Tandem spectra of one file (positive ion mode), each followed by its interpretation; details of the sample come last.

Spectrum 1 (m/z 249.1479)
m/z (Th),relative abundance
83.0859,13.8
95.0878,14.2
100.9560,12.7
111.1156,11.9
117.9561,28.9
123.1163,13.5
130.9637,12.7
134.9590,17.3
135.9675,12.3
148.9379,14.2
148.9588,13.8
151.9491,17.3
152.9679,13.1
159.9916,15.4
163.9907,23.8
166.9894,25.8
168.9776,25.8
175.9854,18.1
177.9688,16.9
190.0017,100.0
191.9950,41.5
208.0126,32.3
Tentative composition C15H21O3+. A better scan would help confirm this. Much of the strong signal is not assigned to this ion. Eluted at 7.4 min.

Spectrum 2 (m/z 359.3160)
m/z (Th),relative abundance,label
81.0704,13.2,C6H9+
83.0848,22.2,C6H11+
85.0677,6.7,
85.1004,37.3,C6H13+
95.0861,34.3,C7H11+
97.1010,24.3,C7H13+
105.0342,7.4,
109.1020,51.5,C8H13+
111.1183,10.6,
113.1321,7.9,C8H17+
123.1160,17.5,C9H15+
137.1338,12.5,
167.1816,9.5,
193.1973,9.5,
249.2552,7.7,
267.2734,28.9,
268.2714,8.5,
285.2776,12.6,
303.2849,7.3,
341.3052,100.0,C21H41O3+ (loss of H2O)
342.3079,14.3,
357.2776,7.7,
Tentatively the lipid MG 18:0 (C21H42O4, [M+H]+). A better scan would help confirm this. Confidence 0.51. Eluted at 7.5 min.

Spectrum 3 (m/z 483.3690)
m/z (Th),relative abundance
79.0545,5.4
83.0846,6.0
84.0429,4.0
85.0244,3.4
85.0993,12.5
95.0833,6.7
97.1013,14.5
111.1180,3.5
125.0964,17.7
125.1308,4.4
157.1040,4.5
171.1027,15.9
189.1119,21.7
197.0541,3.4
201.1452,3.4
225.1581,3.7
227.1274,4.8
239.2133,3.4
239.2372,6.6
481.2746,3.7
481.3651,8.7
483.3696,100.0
Fragments with one fitting formula: 125.0964 C8H13O+, 97.1013 C7H13+, 79.0545 C6H7+. Eluted at 7.5 min.

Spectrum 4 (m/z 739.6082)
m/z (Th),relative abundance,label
113.0593,2.5,
121.0971,2.5,
154.9986,3.3,
188.9389,3.0,
193.0907,3.9,
227.1288,2.6,
255.1312,3.0,
341.3034,2.7,
365.1338,6.9,
377.7473,2.4,
379.7126,2.7,
380.2350,2.4,
381.2393,3.4,
381.3000,100.0,C23H41O4+
382.3042,34.8,
383.3063,4.6,
413.3474,2.5,
427.2815,3.5,
697.4948,2.5,
699.4930,3.4,
736.5383,2.5,
737.5079,3.0,
Tentatively the lipid MG 18:0 (C21H42O4, [2M+Na]+). Another ion of the same compound would help confirm this. Confidence 0.70. Eluted at 7.5 min.

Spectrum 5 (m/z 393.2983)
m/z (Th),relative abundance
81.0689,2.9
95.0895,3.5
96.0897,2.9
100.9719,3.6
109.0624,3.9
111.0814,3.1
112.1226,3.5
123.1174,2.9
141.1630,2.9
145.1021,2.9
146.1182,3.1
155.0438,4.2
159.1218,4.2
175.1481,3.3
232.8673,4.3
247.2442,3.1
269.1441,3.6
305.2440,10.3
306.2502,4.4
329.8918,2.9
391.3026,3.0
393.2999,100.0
Tentative composition C22H42NaO4+. Eluted at 7.5 min.

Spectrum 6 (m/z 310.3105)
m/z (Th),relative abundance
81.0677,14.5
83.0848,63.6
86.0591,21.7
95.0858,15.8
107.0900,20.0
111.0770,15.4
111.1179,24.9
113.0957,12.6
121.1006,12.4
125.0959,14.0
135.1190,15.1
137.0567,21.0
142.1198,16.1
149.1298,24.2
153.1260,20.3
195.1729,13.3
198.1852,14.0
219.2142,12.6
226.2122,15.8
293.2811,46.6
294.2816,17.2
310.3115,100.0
Probably FA 20:1 amide, C20H39NO, as [M+H]+. Eluted at 7.5 min.

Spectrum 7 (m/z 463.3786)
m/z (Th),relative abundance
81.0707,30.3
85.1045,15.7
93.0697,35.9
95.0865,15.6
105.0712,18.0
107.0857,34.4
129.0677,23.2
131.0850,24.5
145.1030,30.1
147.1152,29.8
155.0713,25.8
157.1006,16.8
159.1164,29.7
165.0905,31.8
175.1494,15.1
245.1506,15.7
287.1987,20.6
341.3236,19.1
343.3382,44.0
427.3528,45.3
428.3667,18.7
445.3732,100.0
The ion is C29H51O4+. A better scan would help confirm this. Eluted at 7.5 min.

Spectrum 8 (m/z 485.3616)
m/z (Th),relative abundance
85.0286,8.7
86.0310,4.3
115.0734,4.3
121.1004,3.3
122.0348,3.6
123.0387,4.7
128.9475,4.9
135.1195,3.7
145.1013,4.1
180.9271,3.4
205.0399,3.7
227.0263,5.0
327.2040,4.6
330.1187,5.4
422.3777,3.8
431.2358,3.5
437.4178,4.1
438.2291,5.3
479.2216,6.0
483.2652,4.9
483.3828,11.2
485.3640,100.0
Fragments with one fitting formula: 145.1013 C11H13+, 122.0348 C5H4N3O+, 85.0286 C4H5O2+. Eluted at 7.5 min.

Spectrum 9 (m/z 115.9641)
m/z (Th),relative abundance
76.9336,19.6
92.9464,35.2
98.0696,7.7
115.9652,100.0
Reads as inorganic or metal-containing ion. A better scan would help confirm this. Confidence 0.78. Eluted at 7.6 min.

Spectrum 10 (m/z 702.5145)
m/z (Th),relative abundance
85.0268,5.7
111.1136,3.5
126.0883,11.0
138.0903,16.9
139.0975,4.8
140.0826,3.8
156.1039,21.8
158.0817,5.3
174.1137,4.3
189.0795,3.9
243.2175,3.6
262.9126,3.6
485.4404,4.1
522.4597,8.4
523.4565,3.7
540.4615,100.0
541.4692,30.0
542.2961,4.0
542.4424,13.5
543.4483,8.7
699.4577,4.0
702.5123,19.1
Losses from the precursor: C6H10O5 to 540.4615. Fragments with one fitting formula: 158.0817 C7H12NO3+. Eluted at 7.6 min.

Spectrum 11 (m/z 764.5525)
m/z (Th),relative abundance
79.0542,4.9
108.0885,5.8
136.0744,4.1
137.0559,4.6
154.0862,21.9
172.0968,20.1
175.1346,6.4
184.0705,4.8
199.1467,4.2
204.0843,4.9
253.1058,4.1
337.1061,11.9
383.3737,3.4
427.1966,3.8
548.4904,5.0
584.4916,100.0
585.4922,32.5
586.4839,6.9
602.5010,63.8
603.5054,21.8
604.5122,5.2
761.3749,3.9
Losses from the precursor: C6H10O5 to 602.5010. Fragments with one fitting formula: 172.0968 C8H14NO3+, 154.0862 C8H12NO2+. Eluted at 7.7 min.

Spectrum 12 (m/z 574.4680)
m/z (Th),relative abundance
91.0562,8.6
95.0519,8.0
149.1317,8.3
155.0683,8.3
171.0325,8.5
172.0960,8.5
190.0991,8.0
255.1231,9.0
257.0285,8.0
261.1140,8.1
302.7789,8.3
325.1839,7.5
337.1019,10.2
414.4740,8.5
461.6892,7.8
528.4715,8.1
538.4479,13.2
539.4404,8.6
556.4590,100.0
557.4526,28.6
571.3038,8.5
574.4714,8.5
Losses from the precursor: 2 H2O to 538.4479. Formula candidates: C32H64NO7+, score 0.63. Top candidate: [M+H]+ of C32H63NO7. Under C32H64NO7+: fragment formulas: 556.4590 C32H62NO6+, 538.4479 C32H60NO5+, 255.1231 C13H19O5+, 172.0960 C8H14NO3+, 149.1317 C11H17+. Eluted at 7.7 min.

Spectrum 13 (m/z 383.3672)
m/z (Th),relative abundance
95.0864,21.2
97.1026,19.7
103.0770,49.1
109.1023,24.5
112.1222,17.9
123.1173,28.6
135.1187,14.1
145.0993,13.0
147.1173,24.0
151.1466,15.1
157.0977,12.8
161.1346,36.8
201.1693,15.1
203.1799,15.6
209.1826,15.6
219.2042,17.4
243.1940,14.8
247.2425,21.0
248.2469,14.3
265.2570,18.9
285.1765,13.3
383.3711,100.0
Fragments with one fitting formula: 157.0977 C7H13N2O2+, 147.1173 C11H15+, 123.1173 C9H15+. Eluted at 7.7 min.

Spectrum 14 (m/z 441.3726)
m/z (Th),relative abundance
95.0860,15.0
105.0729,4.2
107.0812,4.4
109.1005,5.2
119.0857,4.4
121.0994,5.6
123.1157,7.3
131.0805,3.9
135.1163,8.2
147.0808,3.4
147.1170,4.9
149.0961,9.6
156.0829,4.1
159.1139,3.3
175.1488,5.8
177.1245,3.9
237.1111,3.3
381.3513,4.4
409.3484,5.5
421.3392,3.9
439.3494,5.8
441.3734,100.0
The ion is C30H49O2+. Eluted at 7.8 min.

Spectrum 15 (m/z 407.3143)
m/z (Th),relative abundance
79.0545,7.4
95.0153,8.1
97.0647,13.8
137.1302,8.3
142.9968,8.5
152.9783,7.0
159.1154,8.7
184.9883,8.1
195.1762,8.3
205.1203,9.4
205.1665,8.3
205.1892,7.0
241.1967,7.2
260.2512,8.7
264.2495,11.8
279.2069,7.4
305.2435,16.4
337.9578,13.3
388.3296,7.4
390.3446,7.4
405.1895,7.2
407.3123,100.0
The ion is C23H44NaO4+. Another ion of the same compound would help confirm this. Eluted at 7.8 min.

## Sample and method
Sample origin: Homo sapiens
MS platform: maXis
Sample: treatment: antibiotic use within <6 months; clinical group: vaginal birth; extract: 90% EtOH; material: stool
Dataset: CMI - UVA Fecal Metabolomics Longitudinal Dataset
Tags: CMI, GNPS, Fecal, Metabolomics
